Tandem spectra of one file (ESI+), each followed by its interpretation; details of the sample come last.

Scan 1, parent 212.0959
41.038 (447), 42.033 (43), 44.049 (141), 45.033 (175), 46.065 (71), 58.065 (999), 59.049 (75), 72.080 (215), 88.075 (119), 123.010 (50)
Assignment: Likely C[N+](C)(CCO)CCCS(=O)(=O)[O-] (C7H18NO4S, [M]+). tR 1158 s.
Structure candidates for C7H17NO4S [M]+, most likely first: C[N+](C)(CCO)CCCS(=O)(=O)[O-] (81%) | other (19%)
Peaks: 41.038 = C3H5+ | 42.033 = C2H4N+ | 44.049 = C2H6N+ | 45.033 = C2H5O+ | 46.065 = C2H8N+ | 58.065 = C3H8N+ dimethyliminium | 59.049 = C3H7O+ | 72.080 = C4H10N+ | 88.075 = C4H10NO+ | 123.010 = C3H7O3S+ (loss of C4H11NO)

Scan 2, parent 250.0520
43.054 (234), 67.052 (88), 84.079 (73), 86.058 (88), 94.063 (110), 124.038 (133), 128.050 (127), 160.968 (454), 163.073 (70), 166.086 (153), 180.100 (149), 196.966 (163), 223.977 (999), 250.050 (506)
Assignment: Reads as inorganic or metal-containing ion. This scan alone may not settle the call. tR 1151 s.

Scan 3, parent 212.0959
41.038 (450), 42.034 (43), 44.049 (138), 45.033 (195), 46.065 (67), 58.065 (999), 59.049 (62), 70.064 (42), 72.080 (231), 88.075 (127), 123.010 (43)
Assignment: Likely C[N+](C)(CCO)CCCS(=O)(=O)[O-] (C7H18NO4S, [M]+). Likely class: Organic sulfonic acids and derivatives. tR 1094 s.
Structure candidates for C7H17NO4S [M]+, most likely first: C[N+](C)(CCO)CCCS(=O)(=O)[O-] (81%) | other (19%)
Peaks: 41.038 = C3H5+ | 42.034 = C2H4N+ | 44.049 = C2H6N+ | 45.033 = C2H5O+ | 46.065 = C2H8N+ | 58.065 = C3H8N+ dimethyliminium | 59.049 = C3H7O+ | 70.064 = C4H8N+ | 72.080 = C4H10N+ | 88.075 = C4H10NO+ | 123.010 = C3H7O3S+ (loss of C4H11NO)

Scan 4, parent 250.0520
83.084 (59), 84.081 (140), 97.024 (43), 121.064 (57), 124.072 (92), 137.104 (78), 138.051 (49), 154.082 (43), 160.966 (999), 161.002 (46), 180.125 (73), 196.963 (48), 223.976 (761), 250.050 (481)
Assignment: Reads as inorganic or metal-containing ion. tR 1177 s.

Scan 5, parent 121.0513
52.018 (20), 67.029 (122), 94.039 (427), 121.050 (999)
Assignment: Likely Purine, c1ncc2nc[nH]c2n1 (C5H4N4, [M+H]+). tR 1147 s.
Structure candidates for C5H4N4 [M+H]+, most likely first: Purine, c1ncc2nc[nH]c2n1 (86%) | other (14%)
Peaks: 52.018 = C3H2N+ (loss of C2H3N3) | 67.029 = C3H3N2+ (loss of C2H2N2) | 94.039 = C4H4N3+ (loss of HCN) | 121.050 = C5H5N4+ (precursor)

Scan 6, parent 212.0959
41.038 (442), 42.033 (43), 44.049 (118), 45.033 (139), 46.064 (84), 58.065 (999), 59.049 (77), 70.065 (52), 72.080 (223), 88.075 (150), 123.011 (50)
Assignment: Likely C[N+](C)(CCO)CCCS(=O)(=O)[O-] (C7H18NO4S, [M]+). Likely class: Organic sulfonic acids and derivatives. tR 1064 s.
Structure candidates for C7H17NO4S [M]+, most likely first: C[N+](C)(CCO)CCCS(=O)(=O)[O-] (81%) | other (19%)
Peaks: 41.038 = C3H5+ | 42.033 = C2H4N+ | 44.049 = C2H6N+ | 45.033 = C2H5O+ | 46.064 = C2H8N+ | 58.065 = C3H8N+ dimethyliminium | 59.049 = C3H7O+ | 70.065 = C4H8N+ | 72.080 = C4H10N+ | 88.075 = C4H10NO+ | 123.011 = C3H7O3S+ (loss of C4H11NO)

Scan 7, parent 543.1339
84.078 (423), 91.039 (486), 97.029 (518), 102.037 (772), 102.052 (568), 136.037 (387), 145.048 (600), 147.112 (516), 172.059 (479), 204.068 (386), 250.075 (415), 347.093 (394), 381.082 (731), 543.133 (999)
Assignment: Ion formula probably C21H28NaO15+. This scan alone may not settle the call. tR 1138 s.

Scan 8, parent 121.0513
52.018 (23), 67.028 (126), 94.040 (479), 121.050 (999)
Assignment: Likely Purine, c1ncc2nc[nH]c2n1 (C5H4N4, [M+H]+). tR 1115 s.
Structure candidates for C5H4N4 [M+H]+, most likely first: Purine, c1ncc2nc[nH]c2n1 (86%) | other (14%)
Peaks: 52.018 = C3H2N+ (loss of C2H3N3) | 67.028 = C3H3N2+ (loss of C2H2N2) | 94.040 = C4H4N3+ (loss of HCN) | 121.050 = C5H5N4+ (precursor)

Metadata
Organism: Mus musculus
Instrument: Agilent 6545 series quadrupole
Material: feces
Mouse group: B
Time: day 7
Strain: C57BL/6
Project: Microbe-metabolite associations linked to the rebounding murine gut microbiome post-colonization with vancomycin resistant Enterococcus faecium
